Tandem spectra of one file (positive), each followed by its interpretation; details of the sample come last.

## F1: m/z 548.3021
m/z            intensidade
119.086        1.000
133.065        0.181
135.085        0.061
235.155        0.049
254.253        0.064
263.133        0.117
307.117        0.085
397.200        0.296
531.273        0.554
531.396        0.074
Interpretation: Likely formula C33H38O6 ([M+NH4]+, ion C33H42NO6+). tR 8.1 min.
Peak assignments: 531.273 C33H39O6+; 397.200 C24H29O5+; 307.117 C16H19O6+; 235.155 C11H23O5+; 133.065 C9H9O+; 119.086 C9H11+

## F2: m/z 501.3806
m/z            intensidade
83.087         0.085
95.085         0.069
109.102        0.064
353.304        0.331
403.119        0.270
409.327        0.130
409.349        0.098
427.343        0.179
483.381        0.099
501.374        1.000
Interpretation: By mass alone: 109.102 C8H13+, 95.085 C7H11+, 83.087 C6H11+. tR 8.1 min.

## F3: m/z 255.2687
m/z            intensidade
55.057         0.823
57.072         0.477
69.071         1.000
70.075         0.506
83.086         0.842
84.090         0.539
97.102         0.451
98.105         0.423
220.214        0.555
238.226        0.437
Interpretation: By mass alone: 97.102 C7H13+, 83.086 C6H11+. tR 8.1 min.

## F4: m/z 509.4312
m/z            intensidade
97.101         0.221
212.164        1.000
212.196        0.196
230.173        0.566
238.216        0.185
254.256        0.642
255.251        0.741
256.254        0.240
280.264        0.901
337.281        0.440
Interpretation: Best ion formula, uncertain: C30H57N2O4+. tR 8.2 min.

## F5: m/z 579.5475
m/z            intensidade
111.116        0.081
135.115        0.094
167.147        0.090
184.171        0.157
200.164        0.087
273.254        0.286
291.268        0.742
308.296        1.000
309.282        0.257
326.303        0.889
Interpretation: By mass alone: 111.116 C8H15+. tR 8.2 min.

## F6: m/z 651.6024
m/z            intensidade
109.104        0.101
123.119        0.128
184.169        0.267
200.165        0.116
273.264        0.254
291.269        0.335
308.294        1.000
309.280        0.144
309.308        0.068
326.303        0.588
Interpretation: Best ion formula, uncertain: C40H79N2O4+. This scan alone may not settle the call. tR 8.2 min.
Peak assignments: 309.280 C20H37O2+; 308.294 C20H38NO+; 291.269 C20H35O+; 200.165 C11H22NO2+; 184.169 C11H22NO+

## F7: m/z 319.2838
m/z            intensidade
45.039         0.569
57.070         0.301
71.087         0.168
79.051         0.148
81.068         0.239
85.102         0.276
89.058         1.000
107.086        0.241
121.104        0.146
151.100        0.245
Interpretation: The ion is C18H39O4+. This scan alone may not settle the call. tR 8.2 min.

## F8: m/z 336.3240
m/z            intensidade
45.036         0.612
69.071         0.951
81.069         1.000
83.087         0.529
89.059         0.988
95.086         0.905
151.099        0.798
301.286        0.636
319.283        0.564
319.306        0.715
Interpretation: Best ion formula, uncertain: C22H42NO+. This scan alone may not settle the call. tR 8.2 min.

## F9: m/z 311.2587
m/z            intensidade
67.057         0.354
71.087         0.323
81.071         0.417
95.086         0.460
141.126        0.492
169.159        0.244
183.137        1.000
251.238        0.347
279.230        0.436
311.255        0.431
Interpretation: The ion is C19H35O3+. tR 8.2 min.

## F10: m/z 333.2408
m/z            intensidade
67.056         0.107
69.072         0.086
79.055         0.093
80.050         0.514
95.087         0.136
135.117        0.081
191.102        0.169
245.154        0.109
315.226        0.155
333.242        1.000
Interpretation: The ion is C19H34NaO3+. Another ion of the same compound would help confirm this. tR 8.2 min.

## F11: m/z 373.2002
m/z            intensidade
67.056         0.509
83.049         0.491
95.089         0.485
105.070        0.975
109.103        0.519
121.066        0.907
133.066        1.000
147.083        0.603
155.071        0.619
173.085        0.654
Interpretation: Likely formula C22H28O5 ([M+H]+, ion C22H29O5+). tR 8.2 min.

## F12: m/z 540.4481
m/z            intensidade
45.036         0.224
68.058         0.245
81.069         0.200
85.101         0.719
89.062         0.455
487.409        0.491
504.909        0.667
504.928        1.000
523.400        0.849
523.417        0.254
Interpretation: Best ion formula, uncertain: C28H62NO8+. tR 8.2 min.

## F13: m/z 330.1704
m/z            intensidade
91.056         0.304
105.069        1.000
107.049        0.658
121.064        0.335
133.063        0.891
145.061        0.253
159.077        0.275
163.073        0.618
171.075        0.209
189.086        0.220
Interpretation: The ion is C19H24NO4+. Another ion of the same compound would help confirm this. Much of the strong signal is not assigned to this ion. tR 8.2 min.

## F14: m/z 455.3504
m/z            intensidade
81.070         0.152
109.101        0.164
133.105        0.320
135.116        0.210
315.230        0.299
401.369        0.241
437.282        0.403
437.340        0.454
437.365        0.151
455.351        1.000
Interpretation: Best ion formula, uncertain: C30H47O3+. tR 8.2 min.

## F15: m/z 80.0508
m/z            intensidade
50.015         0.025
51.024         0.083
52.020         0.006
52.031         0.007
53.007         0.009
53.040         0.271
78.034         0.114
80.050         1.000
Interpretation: The ion is C5H6N+. tR 8.2 min.

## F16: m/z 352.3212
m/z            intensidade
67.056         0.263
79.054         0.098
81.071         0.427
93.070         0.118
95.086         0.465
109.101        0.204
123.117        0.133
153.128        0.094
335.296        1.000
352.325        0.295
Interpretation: Likely formula C22H38O2 ([M+NH4]+, ion C22H42NO2+). tR 8.2 min.
Peak assignments: 352.325 precursor; 335.296 C22H39O2+; 153.128 C10H17O+; 123.117 C9H15+; 109.101 C8H13+; 95.086 C7H11+; 93.070 C7H9+; 79.054 C6H7+

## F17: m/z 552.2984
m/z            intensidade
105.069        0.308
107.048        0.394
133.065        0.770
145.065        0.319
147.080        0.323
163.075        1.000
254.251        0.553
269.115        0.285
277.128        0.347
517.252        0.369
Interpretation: No confident match or formula. tR 8.2 min.

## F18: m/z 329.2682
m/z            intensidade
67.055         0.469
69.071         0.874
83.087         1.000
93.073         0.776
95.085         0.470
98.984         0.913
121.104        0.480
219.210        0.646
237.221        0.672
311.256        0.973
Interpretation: The ion is C19H37O4+. This scan alone may not settle the call. tR 8.2 min.

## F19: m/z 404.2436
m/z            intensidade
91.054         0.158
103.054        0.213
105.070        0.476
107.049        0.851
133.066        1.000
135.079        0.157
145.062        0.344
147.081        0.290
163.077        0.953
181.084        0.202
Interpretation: The ion is C23H34NO5+. tR 8.2 min.
Peak assignments: 163.077 C10H11O2+; 147.081 C10H11O+; 107.049 C7H7O+; 105.070 C8H9+; 103.054 C8H7+; 91.054 C7H7+

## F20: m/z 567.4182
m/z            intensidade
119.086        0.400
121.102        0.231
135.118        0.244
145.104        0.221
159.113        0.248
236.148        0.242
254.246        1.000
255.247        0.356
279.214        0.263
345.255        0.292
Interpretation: Best ion formula, uncertain: C40H55O2+. Another ion of the same compound would help confirm this. tR 8.2 min.

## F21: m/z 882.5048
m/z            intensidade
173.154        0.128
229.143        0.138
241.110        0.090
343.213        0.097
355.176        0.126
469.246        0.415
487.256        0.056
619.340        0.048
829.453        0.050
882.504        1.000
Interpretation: Best ion formula, uncertain: C42H76NO18+. tR 8.3 min.
Peak assignments: 882.504 precursor; 487.256 C24H39O10+; 355.176 C18H27O7+; 343.213 C18H31O6+; 241.110 C15H15NO2+•; 229.143 C12H21O4+; 173.154 C10H21O2+

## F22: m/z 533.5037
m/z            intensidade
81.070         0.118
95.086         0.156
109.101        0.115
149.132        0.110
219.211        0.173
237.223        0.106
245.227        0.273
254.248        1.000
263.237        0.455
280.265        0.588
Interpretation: Formula candidates: C34H65N2O2+ 0.59. If C34H65N2O2+: fragments: 280.265 C18H34NO+, 263.237 C18H31O+, 254.248 C16H32NO+, 245.227 C18H29+, 237.223 C16H29O+, 219.211 C16H27+, 149.132 C11H17+, 109.101 C8H13+, 95.086 C7H11+, 81.070 C6H9+. tR 8.3 min.

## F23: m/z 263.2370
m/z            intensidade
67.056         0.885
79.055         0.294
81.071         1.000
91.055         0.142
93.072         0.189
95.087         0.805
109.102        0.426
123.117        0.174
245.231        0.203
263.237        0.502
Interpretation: The ion is C18H31O+. Another ion of the same compound would help confirm this. tR 8.3 min.

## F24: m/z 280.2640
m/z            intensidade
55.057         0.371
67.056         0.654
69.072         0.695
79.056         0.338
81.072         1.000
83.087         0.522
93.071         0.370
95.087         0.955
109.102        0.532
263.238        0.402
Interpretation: The ion is C18H34NO+. tR 8.3 min.

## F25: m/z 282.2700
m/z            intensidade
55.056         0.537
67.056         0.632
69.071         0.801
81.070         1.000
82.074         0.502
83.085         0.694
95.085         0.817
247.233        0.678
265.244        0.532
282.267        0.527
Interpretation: The ion is C18H34NO+. The selected precursor is its M+2 isotope peak. tR 8.3 min.

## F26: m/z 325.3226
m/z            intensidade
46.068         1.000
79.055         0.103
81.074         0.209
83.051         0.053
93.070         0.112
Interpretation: By mass alone: 93.070 C7H9+, 79.055 C6H7+. tR 8.3 min.

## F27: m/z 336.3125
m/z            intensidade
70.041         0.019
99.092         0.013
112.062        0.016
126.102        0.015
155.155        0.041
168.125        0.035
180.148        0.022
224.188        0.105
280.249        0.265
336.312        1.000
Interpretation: [M+H]+ of C19H37N5; best candidate, uncertain: 2-N,2-N,4-N,4-N-tetrabutyl-1,3,5-triazine-2,4-diamine, CCCCN(CCCC)c1ncnc(N(CCCC)CCCC)n1. tR 8.3 min.
Peak assignments: 336.312 precursor; 280.249 C15H30N5+; 224.188 C11H22N5+; 168.125 C7H14N5+; 155.155 C9H19N2+; 126.102 C6H12N3+; 99.092 C5H11N2+
Possible structures for C19H37N5 [M+H]+ (probability): 2-N,2-N,4-N,4-N-tetrabutyl-1,3,5-triazine-2,4-diamine, CCCCN(CCCC)c1ncnc(N(CCCC)CCCC)n1: 0.59; CC(C)CN(CC(C)C)c1ncnc(N(CC(C)C)CC(C)C)n1 (in silico): 0.03; other: 0.38

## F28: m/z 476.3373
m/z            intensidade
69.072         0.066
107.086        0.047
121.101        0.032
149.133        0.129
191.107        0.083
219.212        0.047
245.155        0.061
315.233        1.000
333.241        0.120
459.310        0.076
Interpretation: Best ion formula, uncertain: C28H46NO5+. tR 8.3 min.
Peak assignments: 459.310 C28H43O5+; 333.241 C21H33O3+; 315.233 C21H31O2+; 245.155 C16H21O2+; 219.212 C16H27+; 191.107 C12H15O2+; 149.133 C11H17+; 107.086 C8H11+

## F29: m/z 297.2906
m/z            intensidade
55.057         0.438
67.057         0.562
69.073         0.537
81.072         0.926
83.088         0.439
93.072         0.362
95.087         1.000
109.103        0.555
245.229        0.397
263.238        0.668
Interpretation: The ion is C18H37N2O+. Another ion of the same compound would help confirm this. Much of the strong signal is not assigned to this ion. tR 8.3 min.

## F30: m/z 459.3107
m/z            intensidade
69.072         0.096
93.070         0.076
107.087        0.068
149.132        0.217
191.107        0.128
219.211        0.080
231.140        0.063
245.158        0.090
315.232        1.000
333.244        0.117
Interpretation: Tentatively Chaxine B, CC(C)C(C)C=CC(C)C1CCC2C(=CC(=O)OC3(C)CCC(O)CC3=O)C(=O)CCC21C or a related isomer (C28H42O5, [M+H]+). Likely class: Prenol lipids. tR 8.3 min.
Peak assignments: 333.244 C21H33O3+; 315.232 C21H31O2+; 219.211 C16H27+; 191.107 C12H15O2+; 149.132 C11H17+; 107.087 C8H11+; 93.070 C7H9+
Possible structures for C28H42O5 [M+H]+ (probability): Chaxine B, CC(C)C(C)C=CC(C)C1CCC2C(=CC(=O)OC3(C)CCC(O)CC3=O)C(=O)CCC21C: 0.41; CC(C)C(C)C=CC(C)C1CCC2C(=CC(=O)OC3CCC(C)(O)C(=O)C3)C(=O)CCC21C: 0.16; other: 0.43

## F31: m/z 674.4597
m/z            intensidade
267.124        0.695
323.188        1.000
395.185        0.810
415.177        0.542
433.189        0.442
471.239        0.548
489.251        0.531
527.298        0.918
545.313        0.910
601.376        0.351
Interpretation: The ion is C39H64NO8+. tR 8.3 min.

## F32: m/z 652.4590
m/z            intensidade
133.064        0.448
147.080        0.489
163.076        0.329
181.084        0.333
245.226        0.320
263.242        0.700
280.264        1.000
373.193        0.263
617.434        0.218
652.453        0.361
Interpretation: Best ion formula, uncertain: C46H58N3+. Another ion of the same compound would help confirm this. Much of the strong signal is not assigned to this ion. tR 8.3 min.

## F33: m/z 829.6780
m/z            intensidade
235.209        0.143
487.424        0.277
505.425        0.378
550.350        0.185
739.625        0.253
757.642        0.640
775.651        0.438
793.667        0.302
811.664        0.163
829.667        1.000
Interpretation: Neutral losses: 3 H2O to 775.651. tR 8.3 min.

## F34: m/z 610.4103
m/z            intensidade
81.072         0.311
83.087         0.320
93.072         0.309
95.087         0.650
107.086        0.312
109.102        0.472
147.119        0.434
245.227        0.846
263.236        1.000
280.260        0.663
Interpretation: By mass alone: 109.102 C8H13+, 107.086 C8H11+, 95.087 C7H11+. tR 8.4 min.

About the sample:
Source given for the study: unidentified soil organisms
Instrument: TripleTOF 5600
This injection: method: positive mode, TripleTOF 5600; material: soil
Project: Nitrogen deposition soil samples
Keywords: untargeted soil metabolomics
MassIVE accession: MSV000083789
